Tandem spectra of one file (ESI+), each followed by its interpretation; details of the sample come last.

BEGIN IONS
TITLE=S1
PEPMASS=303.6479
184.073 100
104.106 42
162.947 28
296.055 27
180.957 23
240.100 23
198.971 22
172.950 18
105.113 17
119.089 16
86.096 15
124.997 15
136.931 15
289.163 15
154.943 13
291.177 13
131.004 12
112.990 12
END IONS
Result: No annotation. Retention time: 232 s.

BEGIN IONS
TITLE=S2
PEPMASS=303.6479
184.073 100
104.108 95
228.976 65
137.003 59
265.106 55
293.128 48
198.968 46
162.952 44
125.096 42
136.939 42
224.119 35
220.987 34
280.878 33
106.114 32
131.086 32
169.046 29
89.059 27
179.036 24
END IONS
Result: No annotation. Retention time: 233 s.

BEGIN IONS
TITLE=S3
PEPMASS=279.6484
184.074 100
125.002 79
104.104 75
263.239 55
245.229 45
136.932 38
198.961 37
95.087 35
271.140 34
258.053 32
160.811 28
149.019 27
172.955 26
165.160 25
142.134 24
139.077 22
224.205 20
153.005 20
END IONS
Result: Not annotated. Retention time: 233 s.

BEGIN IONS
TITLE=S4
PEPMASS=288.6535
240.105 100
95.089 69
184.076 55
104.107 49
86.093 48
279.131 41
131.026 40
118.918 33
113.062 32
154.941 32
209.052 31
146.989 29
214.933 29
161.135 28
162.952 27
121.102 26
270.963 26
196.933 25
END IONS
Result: No confident match or formula. Retention time: 233 s.

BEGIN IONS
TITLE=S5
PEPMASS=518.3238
518.323 100 C24H50NNaO7P+ (precursor)
313.274 55 C19H37O3+
146.983 45
184.074 28
515.316 19
515.819 18
459.253 17
104.107 14 C5H14NO+
516.320 10
314.278 6
460.243 5 C20H40NNaO7P+ loss of C4H10
240.099 4
364.020 4
86.098 4
313.219 4 C21H29O2+
139.114 4
516.811 4
257.253 3
END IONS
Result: Probably LPC 16:0, C24H50NO7P, as [M+Na]+. Confidence 0.82. Retention time: 238 s.

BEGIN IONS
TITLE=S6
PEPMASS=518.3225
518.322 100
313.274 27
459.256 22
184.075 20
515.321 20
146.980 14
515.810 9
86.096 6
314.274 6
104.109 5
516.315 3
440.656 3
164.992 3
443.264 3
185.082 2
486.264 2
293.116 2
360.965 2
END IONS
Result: The ion is C24H50NNaO7P+. This scan alone may not settle the call. Retention time: 240 s.

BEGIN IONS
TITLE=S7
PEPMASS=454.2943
313.275 100 C19H37O3+
454.295 91 C21H45NO7P+ (precursor)
436.287 27
314.277 18
437.289 12
282.282 12
393.233 3
316.190 3
362.919 3
388.120 3
424.989 3
96.089 3
240.234 2
422.511 2
283.287 2
317.200 2
404.081 2
95.088 2
END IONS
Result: A weak lead: LPE 16:0, C21H44NO7P, [M+H]+. This scan alone may not settle the call. Confidence 0.69. Retention time: 240 s.

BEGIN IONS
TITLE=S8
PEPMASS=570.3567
570.357 100 C30H53NO7P+ (precursor)
184.073 64 C5H15NO4P+
104.108 23 C5H14NO+
124.999 11 C2H6O4P+
552.341 9 C30H51NO6P+ loss of H2O
185.077 7
194.997 2
258.097 2
568.334 2
399.680 2
86.092 2
493.280 2
95.091 2
105.073 2
105.108 2
83.021 2
333.133 2
360.874 2
END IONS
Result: Likely formula C30H52NO7P ([M+H]+, ion C30H53NO7P+). Class: Glycerophospholipids. Confidence 0.89. Retention time: 244 s.

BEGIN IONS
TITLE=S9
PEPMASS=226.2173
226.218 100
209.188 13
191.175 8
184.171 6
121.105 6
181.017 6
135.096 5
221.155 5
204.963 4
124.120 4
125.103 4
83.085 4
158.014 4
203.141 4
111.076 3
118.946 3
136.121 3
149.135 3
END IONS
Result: Ion formula probably C14H28NO+. Retention time: 244 s.

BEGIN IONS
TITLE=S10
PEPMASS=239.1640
179.144 100 C12H19O+ loss of C2H4O2
239.166 38 C14H23O3+ (precursor)
180.146 12
214.972 11
161.024 9
180.166 8
217.020 7
179.025 6
187.016 6
193.160 6
223.157 6
END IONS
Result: Ion formula probably C14H23O3+. This scan alone may not settle the call. Confidence 0.87. Retention time: 244 s.
Structure candidates for C14H22O3 [M+H]+, most likely first: COC(=O)C1CC2(C)C(C)C(=O)CC2(C)C1C, p=13%; methyl 2-(2-methyl-5-oxo-3-pentylcyclopenten-1-yl)acetate, CCCCCC1CC(=O)C(CC(=O)OC)=C1C, p=6%; COC1=C2CCCCC2(C)CCC1OC(C)=O, p=3%; something else, p=78%

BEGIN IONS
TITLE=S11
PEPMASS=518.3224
518.322 100
459.249 49 C21H41NaO7P+ loss of C3H9N
104.108 39 C5H14NO+
515.318 33
515.813 24
313.272 14 C19H37O3+
516.317 13
460.251 10
86.097 6 C5H12N+
516.817 4
198.969 4
478.332 4 C24H49NO6P+ loss of HNaO
184.072 4
479.338 3
486.286 3
314.287 3
461.253 3
486.779 3
END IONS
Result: Probably LPC 16:0, C24H50NO7P, as [M+Na]+. Confidence 0.88. Retention time: 245 s.

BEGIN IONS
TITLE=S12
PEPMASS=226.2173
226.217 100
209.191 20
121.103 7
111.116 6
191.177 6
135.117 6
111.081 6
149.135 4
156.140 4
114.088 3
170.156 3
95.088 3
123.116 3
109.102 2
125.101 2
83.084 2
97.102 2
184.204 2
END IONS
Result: Ion formula probably C14H28NO+. Retention time: 246 s.

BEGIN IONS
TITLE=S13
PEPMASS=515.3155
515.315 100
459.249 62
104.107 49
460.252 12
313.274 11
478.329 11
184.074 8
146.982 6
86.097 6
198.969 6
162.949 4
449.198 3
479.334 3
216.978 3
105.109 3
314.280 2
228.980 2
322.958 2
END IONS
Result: Not annotated. Retention time: 246 s.

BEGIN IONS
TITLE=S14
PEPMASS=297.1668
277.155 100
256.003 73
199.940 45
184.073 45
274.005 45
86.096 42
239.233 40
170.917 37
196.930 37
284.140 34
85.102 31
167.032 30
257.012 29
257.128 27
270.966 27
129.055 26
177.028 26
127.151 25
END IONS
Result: Unassigned. Retention time: 247 s.

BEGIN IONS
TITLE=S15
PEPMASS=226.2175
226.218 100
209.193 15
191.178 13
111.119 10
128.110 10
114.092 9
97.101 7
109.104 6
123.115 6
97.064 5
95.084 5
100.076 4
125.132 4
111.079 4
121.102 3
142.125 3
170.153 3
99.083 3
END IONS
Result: The ion is C14H28NO+. This scan alone may not settle the call. Retention time: 247 s.

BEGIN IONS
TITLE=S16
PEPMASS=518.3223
518.322 100 C24H50NNaO7P+ (precursor)
459.249 58 C21H41NaO7P+ loss of C3H9N
515.314 48
104.107 47 C5H14NO+
515.816 27
516.318 14
460.251 12
313.275 12 C19H37O3+
146.982 9 C2H5NaO4P+
478.331 8 C24H49NO6P+ loss of HNaO
86.097 7 C5H12N+
184.074 4
180.956 4
314.278 4
479.332 4
105.111 3
486.281 2
198.971 2
END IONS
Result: A weak lead: LPC 16:0, C24H50NO7P, [M+Na]+. Confidence 0.50. Retention time: 247 s.

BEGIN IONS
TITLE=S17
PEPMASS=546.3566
546.353 100 C28H53NO7P+ (precursor)
184.073 66 C5H15NO4P+
104.105 16
544.334 11
125.000 7 C2H6O4P+
519.319 5
185.076 4
481.955 4
338.914 4
278.924 4
324.709 4
535.557 4
314.116 4
469.131 4
387.281 3
105.112 3
508.947 3
526.307 3
END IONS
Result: A weak lead: LPC 20:3, C28H52NO7P, [M+H]+. Confidence 0.58. Retention time: 251 s.

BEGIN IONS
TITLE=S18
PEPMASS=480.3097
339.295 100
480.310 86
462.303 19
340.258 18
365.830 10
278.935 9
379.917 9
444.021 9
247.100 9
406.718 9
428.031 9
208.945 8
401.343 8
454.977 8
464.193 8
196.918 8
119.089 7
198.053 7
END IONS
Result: The ion is C23H47NO7P+. Retention time: 257 s.

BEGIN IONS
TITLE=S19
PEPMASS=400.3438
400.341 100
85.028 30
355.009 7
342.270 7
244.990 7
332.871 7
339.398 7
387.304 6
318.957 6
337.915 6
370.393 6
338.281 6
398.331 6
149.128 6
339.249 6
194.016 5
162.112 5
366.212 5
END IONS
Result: Ion formula probably C23H46NO4+. This scan alone may not settle the call. Retention time: 272 s.

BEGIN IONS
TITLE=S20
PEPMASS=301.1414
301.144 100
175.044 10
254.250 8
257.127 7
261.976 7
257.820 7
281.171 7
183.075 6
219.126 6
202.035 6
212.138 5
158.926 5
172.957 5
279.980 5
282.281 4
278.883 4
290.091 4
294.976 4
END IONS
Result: The ion is C16H22NaO4+. Another ion of the same compound would help confirm this. Retention time: 281 s.

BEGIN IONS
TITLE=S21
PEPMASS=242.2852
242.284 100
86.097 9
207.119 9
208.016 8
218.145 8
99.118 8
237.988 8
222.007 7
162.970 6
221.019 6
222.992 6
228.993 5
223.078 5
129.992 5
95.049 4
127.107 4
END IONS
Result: Ion formula probably C16H36N+. Retention time: 286 s.

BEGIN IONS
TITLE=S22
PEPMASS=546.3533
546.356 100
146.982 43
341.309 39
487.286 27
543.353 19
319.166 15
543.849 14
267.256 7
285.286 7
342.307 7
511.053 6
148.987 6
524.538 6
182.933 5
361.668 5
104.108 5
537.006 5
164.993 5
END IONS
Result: A weak lead: LPC 18:0 or its isomer PC O-18:0, C26H54NO7P, [M+Na]+. Retention time: 293 s.

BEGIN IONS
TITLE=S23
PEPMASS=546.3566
546.356 100 C26H54NNaO7P+ (precursor)
146.982 61 C2H5NaO4P+
342.311 51
487.281 50 C23H45NaO7P+ loss of C3H9N
341.303 43 C21H41O3+
543.354 21
488.282 14
526.999 14
543.849 12
104.107 11 C5H14NO+
364.201 9
318.655 9
526.509 8
529.384 8
341.240 7
164.977 7
295.986 7
319.223 7
END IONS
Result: Probably LPC 18:0 or its isomer PC O-18:0, C26H54NO7P, as [M+Na]+. Another ion of the same compound would help confirm this. Confidence 0.85. Retention time: 294 s.

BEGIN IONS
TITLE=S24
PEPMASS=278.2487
278.248 100 C18H32NO+ (precursor)
261.222 58 C18H29O+ loss of NH3
243.213 21
109.101 20 C8H13+
137.133 18 C10H17+
95.086 18 C7H11+
81.070 16 C6H9+
262.224 14
121.100 13 C9H13+
123.117 12 C9H15+
233.230 10
151.150 10
154.124 9 C9H16NO+
205.159 9 C14H21O+ loss of C4H11N
161.135 8
135.117 7 C10H15+
145.103 7
222.181 7
END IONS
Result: A weak lead: FA 18:3 amide, C18H31NO, [M+H]+. Confidence 0.59. Retention time: 295 s.

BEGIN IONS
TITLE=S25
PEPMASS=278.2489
278.249 100 C18H32NO+ (precursor)
261.220 38 C18H29O+ loss of NH3
81.071 20 C6H9+
95.085 16 C7H11+
149.131 15 C11H17+
109.102 14 C8H13+
123.117 13 C9H15+
243.212 12 C18H27+ loss of H2O + NH3
177.166 8
262.225 8
137.132 7 C10H17+
163.143 6
135.118 6 C10H15+
151.148 6 C11H19+
177.127 6 C12H17O+
159.117 5
162.136 5
170.152 5
END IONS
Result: A weak lead: FA 18:3 amide, C18H31NO, [M+H]+. Confidence 0.56. Retention time: 296 s.

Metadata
Organism: Mus musculus
Instrument: Bruker impact HD (Q-TOF)
Preparation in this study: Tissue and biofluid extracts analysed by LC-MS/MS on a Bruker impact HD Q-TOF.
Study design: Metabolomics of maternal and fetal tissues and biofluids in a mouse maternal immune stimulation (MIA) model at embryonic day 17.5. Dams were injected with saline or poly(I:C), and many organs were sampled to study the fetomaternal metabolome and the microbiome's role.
This injection: material: serum; time: embryonic day 17.5; treatment: saline (vehicle control)
Dataset: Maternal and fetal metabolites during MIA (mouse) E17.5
